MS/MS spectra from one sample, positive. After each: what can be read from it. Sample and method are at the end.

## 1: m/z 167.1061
[85.0648, 30](C5H9O+ (C5H6O lost)) [89.0595, 7] [95.0474, 8] [95.0853, 6](C7H11+ (C3H4O2 lost)) [97.0635, 6](C6H9O+ (C4H6O lost)) [105.0333, 16](C7H5O+ (C3H10O lost)) [107.0844, 14](C8H11+ (C2H4O2 lost)) [109.0300, 13] [109.0638, 20](C7H9O+ (C3H6O lost)) [121.1001, 26](C9H13+ (CH2O2 lost)) [123.0805, 11](C8H11O+ (C2H4O lost)) [124.0774, 8] [125.0593, 16](C7H9O2+ (C3H6 lost)) [133.1047, 5] [139.1080, 6] [149.0544, 5] [149.0974, 33] [149.1285, 10] [150.0960, 6] [151.0694, 7] [151.0955, 9] [151.1698, 6] [167.1047, 100](C10H15O2+ precursor).
Call: Ion C10H15O2+, likely [M+H]+ of C10H14O2; structure open. (p = 0.87). tR 3.1 min.
Possible structures for C10H14O2 [M+H]+ (probability): 0.30 Camphorquinone, CC12CCC(C(=O)C1=O)C2(C)C; 0.12 Oxocamphor, CC1(C)C2CCC1(C=O)C(=O)C2; 0.12 2,2-dimethyl-3-oxobicyclo[2.2.1]heptane-1-carbaldehyde, CC1(C)C(=O)C2CCC1(C=O)C2; 0.09 C=C(C)C1CC(=O)C2(C)OC2C1; 0.37 none of these

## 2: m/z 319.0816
[99.0449, 8](C5H7O2+) [123.0425, 6](C7H7O2+) [147.0455, 7] [165.0170, 6](C8H5O4+) [165.0536, 8](C9H9O3+) [167.0330, 100](C8H7O4+) [168.0369, 11] [283.1525, 16] [301.1645, 7] [319.0818, 30](C16H15O7+ precursor).
Call: Tentative composition C16H15O7+. A better scan would help confirm this. (p = 0.68). tR 3.2 min.

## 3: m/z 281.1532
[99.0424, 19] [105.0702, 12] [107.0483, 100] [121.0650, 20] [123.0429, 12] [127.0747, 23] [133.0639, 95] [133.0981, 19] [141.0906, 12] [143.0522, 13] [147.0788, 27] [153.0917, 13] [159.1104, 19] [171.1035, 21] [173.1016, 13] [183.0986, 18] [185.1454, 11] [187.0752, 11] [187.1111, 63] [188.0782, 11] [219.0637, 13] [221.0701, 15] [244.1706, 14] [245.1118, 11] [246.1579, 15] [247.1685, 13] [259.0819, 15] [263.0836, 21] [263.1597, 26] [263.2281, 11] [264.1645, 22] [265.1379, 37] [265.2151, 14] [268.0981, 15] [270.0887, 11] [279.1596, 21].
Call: Formula candidates: C19H21O2+ (score 0.84, explains 44%). Assuming C19H21O2+: peaks explained: 187.1111 C13H15O+, 187.0752 C12H11O2+, 147.0788 C10H11O+, 141.0906 C8H13O2+, 133.0639 C9H9O+, 127.0747 C7H11O2+, 123.0429 C7H7O2+, 121.0650 C8H9O+, 107.0483 C7H7O+, 105.0702 C8H9+, 99.0424 C5H7O2+. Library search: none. tR 3.3 min.

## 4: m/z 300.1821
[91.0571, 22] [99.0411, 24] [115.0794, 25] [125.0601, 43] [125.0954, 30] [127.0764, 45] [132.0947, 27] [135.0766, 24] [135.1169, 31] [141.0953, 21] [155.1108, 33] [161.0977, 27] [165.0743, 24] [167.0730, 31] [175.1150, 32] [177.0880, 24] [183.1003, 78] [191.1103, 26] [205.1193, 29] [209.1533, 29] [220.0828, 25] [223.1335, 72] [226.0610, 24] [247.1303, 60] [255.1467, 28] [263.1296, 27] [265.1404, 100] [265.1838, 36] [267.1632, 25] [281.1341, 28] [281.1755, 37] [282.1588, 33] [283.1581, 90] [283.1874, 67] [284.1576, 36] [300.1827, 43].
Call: Tentative composition C15H26NO5+. A better scan would help confirm this. tR 3.5 min.

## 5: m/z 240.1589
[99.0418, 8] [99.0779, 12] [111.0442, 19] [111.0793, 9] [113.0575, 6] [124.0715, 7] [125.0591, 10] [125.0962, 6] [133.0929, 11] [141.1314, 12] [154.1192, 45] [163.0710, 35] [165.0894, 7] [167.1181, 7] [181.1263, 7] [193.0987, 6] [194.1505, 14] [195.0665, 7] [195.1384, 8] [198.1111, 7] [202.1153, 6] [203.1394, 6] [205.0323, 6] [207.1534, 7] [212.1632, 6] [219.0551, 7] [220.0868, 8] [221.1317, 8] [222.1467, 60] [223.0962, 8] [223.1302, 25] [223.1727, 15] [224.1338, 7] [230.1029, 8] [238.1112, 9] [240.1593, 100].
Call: Ion C13H22NO3+, likely [M+H]+ of C13H21NO3; structure open. tR 3.6 min.

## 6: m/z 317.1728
[99.0442, 24](C5H7O2+) [107.0491, 100](C7H7O+) [109.0630, 15] [127.0758, 8](C7H11O2+) [133.0644, 12](C9H9O+) [133.1035, 8] [136.1191, 7] [137.0617, 7] [149.0587, 57](C9H9O2+) [150.0650, 8] [157.0867, 8] [162.1016, 6] [181.0847, 8](C10H13O3+) [187.1098, 29](C13H15O+) [189.1109, 9](C9H17O4+) [199.0745, 10](C13H11O2+) [211.0780, 17] [212.0756, 13] [224.0757, 7] [225.0908, 10] [227.1325, 16] [237.0925, 13] [241.1507, 7] [243.1200, 11] [263.1557, 6] [265.1746, 8] [273.0943, 7] [279.1357, 45] [280.1396, 27] [281.1516, 31](C19H21O2+ (2 H2O lost)) [283.1491, 19] [299.0769, 17] [299.1510, 9] [299.2006, 7] [301.1982, 7] [315.1663, 11].
Call: Ion C19H25O4+, likely [M+H]+ of C19H24O4; structure open. A better scan would help confirm this. (p = 0.76). tR 3.6 min.

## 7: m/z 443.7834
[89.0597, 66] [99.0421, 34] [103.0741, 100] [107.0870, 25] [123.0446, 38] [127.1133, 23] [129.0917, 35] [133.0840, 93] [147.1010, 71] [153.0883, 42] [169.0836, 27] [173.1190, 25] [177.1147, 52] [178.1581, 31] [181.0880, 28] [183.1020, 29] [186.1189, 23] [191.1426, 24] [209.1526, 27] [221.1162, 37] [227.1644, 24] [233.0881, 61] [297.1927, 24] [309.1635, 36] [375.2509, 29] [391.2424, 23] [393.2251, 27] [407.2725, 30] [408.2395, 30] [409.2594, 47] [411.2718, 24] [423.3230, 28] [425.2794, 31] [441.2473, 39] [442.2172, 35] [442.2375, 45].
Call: Fragments with one fitting formula: 123.0446 C7H7O2+, 89.0597 C4H9O2+. No confident formula. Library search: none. tR 3.7 min.

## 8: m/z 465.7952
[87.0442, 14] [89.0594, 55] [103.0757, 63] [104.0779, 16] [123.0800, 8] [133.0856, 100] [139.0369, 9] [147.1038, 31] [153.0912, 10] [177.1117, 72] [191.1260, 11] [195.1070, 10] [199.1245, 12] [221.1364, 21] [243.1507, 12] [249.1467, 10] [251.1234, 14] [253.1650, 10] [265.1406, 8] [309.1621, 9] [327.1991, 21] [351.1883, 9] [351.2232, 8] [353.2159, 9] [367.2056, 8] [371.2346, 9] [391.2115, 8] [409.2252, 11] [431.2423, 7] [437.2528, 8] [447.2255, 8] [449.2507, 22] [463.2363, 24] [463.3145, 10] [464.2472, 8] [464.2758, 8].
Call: Fragments with one fitting formula: 103.0757 C5H11O2+, 89.0594 C4H9O2+, 87.0442 C4H7O2+. No confident formula. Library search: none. tR 3.7 min.

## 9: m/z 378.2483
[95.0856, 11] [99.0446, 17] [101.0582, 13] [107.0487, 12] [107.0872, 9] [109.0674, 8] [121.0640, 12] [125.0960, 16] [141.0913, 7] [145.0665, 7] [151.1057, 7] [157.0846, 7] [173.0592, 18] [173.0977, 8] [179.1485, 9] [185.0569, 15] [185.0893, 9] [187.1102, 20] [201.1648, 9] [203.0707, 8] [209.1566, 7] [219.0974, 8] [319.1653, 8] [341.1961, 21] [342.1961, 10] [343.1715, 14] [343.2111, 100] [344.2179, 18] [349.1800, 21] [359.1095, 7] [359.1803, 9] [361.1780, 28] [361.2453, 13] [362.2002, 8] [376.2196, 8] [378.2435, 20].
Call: Neutral losses: H2O + NH3 to 343.2111. Fragments with one fitting formula: 141.0913 C8H13O2+, 99.0446 C5H7O2+, 95.0856 C7H11+. Formula candidates: C18H36NO7+ (score 0.27, explains 59%). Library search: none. tR 3.8 min.

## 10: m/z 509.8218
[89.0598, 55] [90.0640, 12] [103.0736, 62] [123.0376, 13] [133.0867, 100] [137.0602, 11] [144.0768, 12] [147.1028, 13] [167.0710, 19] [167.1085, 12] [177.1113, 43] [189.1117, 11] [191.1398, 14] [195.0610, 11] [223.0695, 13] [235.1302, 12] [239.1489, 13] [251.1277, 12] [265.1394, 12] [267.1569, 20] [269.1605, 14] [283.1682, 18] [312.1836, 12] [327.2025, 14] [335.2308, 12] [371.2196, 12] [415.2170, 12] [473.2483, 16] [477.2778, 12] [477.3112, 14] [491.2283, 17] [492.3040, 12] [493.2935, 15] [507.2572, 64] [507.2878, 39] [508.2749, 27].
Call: Fragments with one fitting formula: 137.0602 C8H9O2+, 89.0598 C4H9O2+. No confident formula. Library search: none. tR 3.8 min.

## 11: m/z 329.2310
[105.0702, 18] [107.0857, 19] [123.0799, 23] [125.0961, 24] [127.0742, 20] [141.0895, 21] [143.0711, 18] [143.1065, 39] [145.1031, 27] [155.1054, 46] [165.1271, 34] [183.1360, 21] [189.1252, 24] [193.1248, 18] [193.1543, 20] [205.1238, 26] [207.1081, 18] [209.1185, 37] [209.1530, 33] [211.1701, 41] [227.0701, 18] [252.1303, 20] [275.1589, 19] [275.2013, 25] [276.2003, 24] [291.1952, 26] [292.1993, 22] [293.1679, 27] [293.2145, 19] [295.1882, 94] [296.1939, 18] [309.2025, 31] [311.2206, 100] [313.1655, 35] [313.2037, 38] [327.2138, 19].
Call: Tentative composition C18H33O5+. tR 3.9 min.

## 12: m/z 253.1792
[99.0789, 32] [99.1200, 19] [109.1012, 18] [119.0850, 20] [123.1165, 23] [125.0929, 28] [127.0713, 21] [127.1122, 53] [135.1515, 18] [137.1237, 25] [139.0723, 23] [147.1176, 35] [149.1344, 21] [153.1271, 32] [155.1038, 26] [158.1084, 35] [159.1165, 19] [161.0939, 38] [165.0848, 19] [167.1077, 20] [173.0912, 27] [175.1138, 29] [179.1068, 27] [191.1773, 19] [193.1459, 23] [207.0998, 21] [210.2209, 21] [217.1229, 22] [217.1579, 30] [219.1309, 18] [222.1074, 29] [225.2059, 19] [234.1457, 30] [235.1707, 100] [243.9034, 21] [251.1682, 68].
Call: Neutral losses: 2 H2O to 217.1579. Fragments with one fitting formula: 127.1122 C8H15O+, 123.1165 C9H15+, 119.0850 C9H11+, 109.1012 C8H13+. No confident formula. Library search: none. tR 4.0 min.

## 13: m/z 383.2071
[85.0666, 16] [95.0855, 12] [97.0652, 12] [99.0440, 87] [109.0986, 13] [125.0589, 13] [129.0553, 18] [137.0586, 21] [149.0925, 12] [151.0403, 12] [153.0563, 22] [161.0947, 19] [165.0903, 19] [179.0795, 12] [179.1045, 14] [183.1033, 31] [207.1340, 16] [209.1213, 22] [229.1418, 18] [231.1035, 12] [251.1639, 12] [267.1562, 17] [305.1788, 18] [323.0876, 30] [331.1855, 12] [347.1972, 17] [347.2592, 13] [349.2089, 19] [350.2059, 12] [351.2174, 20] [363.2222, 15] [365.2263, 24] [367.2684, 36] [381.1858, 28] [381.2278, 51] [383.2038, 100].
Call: Neutral losses: C5H8O4 to 251.1639. Fragments with one fitting formula: 97.0652 C6H9O+, 95.0855 C7H11+. No confident formula. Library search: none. tR 4.0 min.

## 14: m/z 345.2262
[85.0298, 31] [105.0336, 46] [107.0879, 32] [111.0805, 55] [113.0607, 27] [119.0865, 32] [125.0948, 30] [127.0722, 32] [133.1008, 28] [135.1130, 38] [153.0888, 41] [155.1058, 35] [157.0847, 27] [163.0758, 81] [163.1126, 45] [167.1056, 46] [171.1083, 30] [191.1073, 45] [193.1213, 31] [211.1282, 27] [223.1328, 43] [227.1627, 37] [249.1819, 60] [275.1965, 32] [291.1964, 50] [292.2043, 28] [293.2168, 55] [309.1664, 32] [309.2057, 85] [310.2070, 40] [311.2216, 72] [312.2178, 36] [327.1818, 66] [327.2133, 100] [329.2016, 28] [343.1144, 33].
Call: Tentative composition C18H33O6+. tR 4.1 min.

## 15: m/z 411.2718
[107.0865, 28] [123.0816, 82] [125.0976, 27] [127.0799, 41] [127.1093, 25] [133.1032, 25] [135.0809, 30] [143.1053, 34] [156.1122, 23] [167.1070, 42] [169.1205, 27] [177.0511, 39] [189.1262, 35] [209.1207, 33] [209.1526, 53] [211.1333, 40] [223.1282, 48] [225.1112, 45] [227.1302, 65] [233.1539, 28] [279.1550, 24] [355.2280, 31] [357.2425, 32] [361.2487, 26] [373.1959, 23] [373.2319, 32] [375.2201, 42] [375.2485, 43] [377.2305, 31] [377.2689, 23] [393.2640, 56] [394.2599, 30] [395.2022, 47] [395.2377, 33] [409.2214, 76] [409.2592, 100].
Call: Tentative composition C23H39O6+. A better scan would help confirm this. tR 4.3 min.

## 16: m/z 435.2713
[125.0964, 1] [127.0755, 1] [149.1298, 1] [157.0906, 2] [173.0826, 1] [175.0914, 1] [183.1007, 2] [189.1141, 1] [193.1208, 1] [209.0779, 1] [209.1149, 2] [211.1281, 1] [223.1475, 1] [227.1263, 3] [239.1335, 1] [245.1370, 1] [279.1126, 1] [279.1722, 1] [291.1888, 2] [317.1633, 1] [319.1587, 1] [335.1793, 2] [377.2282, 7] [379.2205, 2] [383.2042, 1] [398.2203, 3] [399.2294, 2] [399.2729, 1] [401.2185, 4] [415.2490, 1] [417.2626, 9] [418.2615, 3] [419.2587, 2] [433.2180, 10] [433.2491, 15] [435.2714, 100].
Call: Fragments with one fitting formula: 127.0755 C7H11O2+, 125.0964 C8H13O+. No confident formula. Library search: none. tR 4.4 min.

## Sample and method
Species named by the depositors: Homo sapiens
Instrument: maXis
Preparation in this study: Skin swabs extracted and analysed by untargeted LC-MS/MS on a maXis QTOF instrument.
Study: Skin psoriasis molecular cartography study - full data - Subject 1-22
